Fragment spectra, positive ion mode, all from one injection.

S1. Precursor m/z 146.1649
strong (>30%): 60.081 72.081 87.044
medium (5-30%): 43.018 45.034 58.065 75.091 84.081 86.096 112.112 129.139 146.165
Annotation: [M+H]+ of C7H19N3, probably spermidine, NCCCCNCCCN. The spectrum may be mixed. Retention time: 6.8 min. Energy setting: 50.

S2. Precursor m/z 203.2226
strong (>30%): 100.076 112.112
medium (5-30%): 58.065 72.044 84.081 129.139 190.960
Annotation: Ion formula C10H27N4+; adduct and structure open. This scan alone may not settle the call. The spectrum may be mixed. Retention time: 6.8 min. Energy setting: 50.

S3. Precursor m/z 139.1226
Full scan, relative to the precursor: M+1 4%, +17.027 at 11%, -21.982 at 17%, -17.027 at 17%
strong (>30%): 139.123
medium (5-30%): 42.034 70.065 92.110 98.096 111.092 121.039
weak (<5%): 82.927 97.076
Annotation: Ion formula C8H15N2+; adduct and structure open. Retention time: 6.8 min. Energy setting: 50.

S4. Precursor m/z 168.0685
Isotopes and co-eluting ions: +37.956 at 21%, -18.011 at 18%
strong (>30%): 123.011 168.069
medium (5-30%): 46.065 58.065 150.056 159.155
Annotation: Ion C5H14NO3S+, likely [M+H]+ of C5H13NO3S; structure open. Class: Organic sulfonic acids and derivatives. Retention time: 6.8 min. Energy setting: 50.
Candidates for C5H13NO3S [M+H]+, with the chance of each: 3-(dimethylamino)propane-1-sulfonic acid, CN(C)CCCS(=O)(=O)O 0.15; 3-(ethylamino)propane-1-sulfonic acid, CCNCCCS(=O)(=O)O 0.06; other 0.79
Fragment ions: 46.065 = C2H8N+; 58.065 = C3H8N+; 123.011 = C3H7O3S+; 168.069 = precursor

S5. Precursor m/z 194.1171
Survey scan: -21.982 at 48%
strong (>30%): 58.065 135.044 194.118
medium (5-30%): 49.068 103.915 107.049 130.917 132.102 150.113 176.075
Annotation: Losses from the precursor: C3H9N to 135.044. Fragments with one fitting formula: 107.049 C7H7O+, 58.065 C3H8N+. No confident formula. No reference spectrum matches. Retention time: 6.8 min. Energy setting: 50.

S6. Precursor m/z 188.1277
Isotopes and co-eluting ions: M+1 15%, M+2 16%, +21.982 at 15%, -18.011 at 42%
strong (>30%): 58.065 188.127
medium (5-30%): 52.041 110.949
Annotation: Ion formula probably C9H18NO3+. Retention time: 6.8 min. Energy setting: 50.

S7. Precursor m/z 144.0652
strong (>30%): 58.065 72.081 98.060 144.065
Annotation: Ion C6H10NO3+, likely [M+H]+ of C6H9NO3; structure open. Class: Carboxylic acids and derivatives. The spectrum may be mixed. Retention time: 6.8 min. Energy setting: 50.
Candidates for C6H9NO3 [M+H]+, with the chance of each: Trimethadione, CN1C(=O)OC(C)(C)C1=O 0.41; 4-ethylmorpholine-2,6-dione, CCN1CC(=O)OC(=O)C1 0.04; 2,2,3-trimethyl-1,3-oxazolidine-4,5-dione, CN1C(=O)C(=O)OC1(C)C 0.03; other 0.52
Fragment ions: 58.065 = C3H8N+; 72.081 = C4H10N+; 98.060 = C5H8NO+; 144.065 = precursor

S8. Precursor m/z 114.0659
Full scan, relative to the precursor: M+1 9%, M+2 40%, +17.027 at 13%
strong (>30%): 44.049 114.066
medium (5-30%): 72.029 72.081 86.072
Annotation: [M+H]+ of C4H7N3O, probably Creatinine, CN1CC(=O)NC1=N. Class: Carboxylic acids and derivatives. Retention time: 6.8 min. Energy setting: 50.
Candidates for C4H7N3O [M+H]+, with the chance of each: Creatinine, CN1CC(=O)NC1=N 0.86; other 0.14
Fragment ions: 44.049 = C2H6N+; 86.072 = C3H8N3+; 114.066 = precursor

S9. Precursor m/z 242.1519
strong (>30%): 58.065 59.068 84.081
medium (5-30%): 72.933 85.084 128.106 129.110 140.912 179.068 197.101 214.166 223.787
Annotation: Fragments with one fitting formula: 128.106 C7H14NO+, 84.081 C5H10N+, 58.065 C3H8N+. Possible markers: 84.081 (lysine or pipecolate immonium). No confident formula. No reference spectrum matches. The spectrum may be mixed. Retention time: 6.8 min. Energy setting: 50.

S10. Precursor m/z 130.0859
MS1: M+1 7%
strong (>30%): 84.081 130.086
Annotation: Tentatively Pipecolic acid, O=C(O)C1CCCCN1 (C6H11NO2, [M+H]+). Retention time: 6.8 min. Energy setting: 50.
Candidates for C6H11NO2 [M+H]+, with the chance of each: Pipecolic acid, O=C(O)C1CCCCN1 0.67; other 0.33
Fragment ions: 84.081 = C5H10N+; 130.086 = precursor

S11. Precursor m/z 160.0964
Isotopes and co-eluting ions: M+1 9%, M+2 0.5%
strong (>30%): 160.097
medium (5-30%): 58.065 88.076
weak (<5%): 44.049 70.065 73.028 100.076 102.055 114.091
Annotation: [M+H]+ of C7H13NO3, probably Betonicine, C[N+]1(C)CC(O)CC1C(=O)[O-]. Retention time: 6.8 min. Energy setting: 50.
Candidates, with the chance of each: Betonicine, C[N+]1(C)CC(O)CC1C(=O)[O-] as [M+H]+ 0.86; 4-methyl-1,4-oxazepane-6-carboxylic acid, CN1CCOCC(C(=O)O)C1 as [M+H]+ 0.05; 4-hydroxy-1,1-dimethyl-3-pyrrolidin-1-iumcarboxylic acid, C[N+]1(C)CC(O)C(C(=O)O)C1 as [M]+ 0.04; other 0.05
Fragment ions: 44.049 = C2H6N+; 58.065 = C3H8N+ dimethyliminium; 88.076 = C4H10NO+; 102.055 = C4H8NO2+; 160.097 = precursor

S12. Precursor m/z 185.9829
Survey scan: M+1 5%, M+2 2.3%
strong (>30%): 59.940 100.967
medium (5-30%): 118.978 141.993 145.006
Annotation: Likely inorganic or metal-containing ion. Retention time: 6.8 min. Energy setting: 50.

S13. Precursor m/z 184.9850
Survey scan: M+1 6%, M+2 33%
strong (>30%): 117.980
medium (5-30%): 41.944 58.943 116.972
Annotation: Likely inorganic or metal-containing ion. Retention time: 6.8 min. Energy setting: 50.

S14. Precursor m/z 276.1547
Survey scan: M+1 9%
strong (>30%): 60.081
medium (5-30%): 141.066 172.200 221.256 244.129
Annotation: Ion formula probably C11H22N3O5+. Retention time: 6.8 min. Energy setting: 50.
Fragment ions: 60.081 = C3H10N+; 141.066 = C6H9N2O2+; 244.129 = C10H18N3O4+

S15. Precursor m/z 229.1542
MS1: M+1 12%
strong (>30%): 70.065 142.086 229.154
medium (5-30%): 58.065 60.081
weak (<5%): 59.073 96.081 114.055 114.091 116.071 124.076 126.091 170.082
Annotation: [M]+ of C11H21N2O3, probably Tmap, CC(C(=O)N1CCCC1C(=O)[O-])[N+](C)(C)C. Retention time: 6.9 min. Energy setting: 50.
Candidates for C11H20N2O3 [M]+, with the chance of each: Tmap, CC(C(=O)N1CCCC1C(=O)[O-])[N+](C)(C)C 0.70; other 0.30
Fragment ions: 58.065 = C3H8N+; 60.081 = C3H10N+ protonated trimethylamine; 70.065 = C4H8N+ pyrrolinium (proline/pyrrolidine immonium); 96.081 = C6H10N+; 114.055 = C5H8NO2+; 114.091 = C6H12NO+; 124.076 = C7H10NO+; 142.086 = C7H12NO2+; 229.154 = precursor

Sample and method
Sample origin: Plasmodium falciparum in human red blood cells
Acquired on: Thermo Orbitrap Exploris 240
This injection: health: infected; strain: PfD7-GFP; time: 8 h; treatment: vehicle (DMSO); material: red blood cells; chromatography: HILIC; Atlantis Premier BEH Z-HILIC (100 x 2.1mm, 1.7um)
Data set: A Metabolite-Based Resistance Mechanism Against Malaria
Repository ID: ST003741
